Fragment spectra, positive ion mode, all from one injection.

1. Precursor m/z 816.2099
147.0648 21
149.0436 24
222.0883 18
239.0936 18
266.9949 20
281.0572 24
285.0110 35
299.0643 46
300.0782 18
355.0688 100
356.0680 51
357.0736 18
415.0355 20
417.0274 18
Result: Reads as siloxane background ion. RT = 573 s

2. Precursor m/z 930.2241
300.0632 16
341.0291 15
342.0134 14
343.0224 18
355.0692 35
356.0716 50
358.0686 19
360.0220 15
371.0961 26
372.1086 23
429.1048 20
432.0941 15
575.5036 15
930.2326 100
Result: Reads as siloxane background ion. A better scan would help confirm this. RT = 603 s

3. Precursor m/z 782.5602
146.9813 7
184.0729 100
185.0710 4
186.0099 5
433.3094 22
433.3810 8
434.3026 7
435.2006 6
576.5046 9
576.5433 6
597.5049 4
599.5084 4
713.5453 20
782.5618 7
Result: Tentative composition C44H79NO8P+. The selected precursor is its M+2 isotope peak. RT = 615 s

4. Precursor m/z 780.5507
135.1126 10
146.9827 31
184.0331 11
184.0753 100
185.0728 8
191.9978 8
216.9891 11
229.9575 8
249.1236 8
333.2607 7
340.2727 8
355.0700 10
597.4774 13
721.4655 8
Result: Probably PC 36:5, C44H78NO8P, as [M+H]+. RT = 619 s.
Annotated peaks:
- 146.9827 C4H4O4P+
- 184.0753 C12H10NO+
- 216.9891 C7H6O6P+
- 249.1236 C11H22O4P+
- 333.2607 C18H37O5+

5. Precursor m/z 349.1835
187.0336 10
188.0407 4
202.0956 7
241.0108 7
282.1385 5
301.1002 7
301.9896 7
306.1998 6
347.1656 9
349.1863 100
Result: Tentative composition C18H23F2N4O+. RT = 727 s

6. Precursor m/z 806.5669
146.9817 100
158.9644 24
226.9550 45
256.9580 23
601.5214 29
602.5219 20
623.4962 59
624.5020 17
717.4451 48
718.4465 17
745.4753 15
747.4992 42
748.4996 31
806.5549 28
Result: Tentative composition C46H81NO8P+. Some main peaks are unassigned, so the spectrum may be mixed. RT = 735 s

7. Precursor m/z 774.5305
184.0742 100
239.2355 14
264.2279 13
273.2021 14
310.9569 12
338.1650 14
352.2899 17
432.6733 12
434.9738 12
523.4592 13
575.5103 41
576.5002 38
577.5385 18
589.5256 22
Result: Tentatively the lipid PS 35:2 (C41H76NO10P, [M+H]+). RT = 739 s.
Annotated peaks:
- 239.2355 C16H31O+
- 576.5002 C36H66NO4+

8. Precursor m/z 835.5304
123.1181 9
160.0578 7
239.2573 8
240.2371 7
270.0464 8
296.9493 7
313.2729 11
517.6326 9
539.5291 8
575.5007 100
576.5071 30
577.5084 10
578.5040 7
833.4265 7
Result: C43H80O13P+; most likely C43H79O13P as [M+H]+. No structure assigned. RT = 740 s.
Annotated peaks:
- 123.1181 C9H15+
- 313.2729 C19H37O3+
- 575.5007 C37H67O4+

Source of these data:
MS platform: maXis
Method: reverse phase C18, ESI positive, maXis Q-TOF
Run type: blank
Dataset: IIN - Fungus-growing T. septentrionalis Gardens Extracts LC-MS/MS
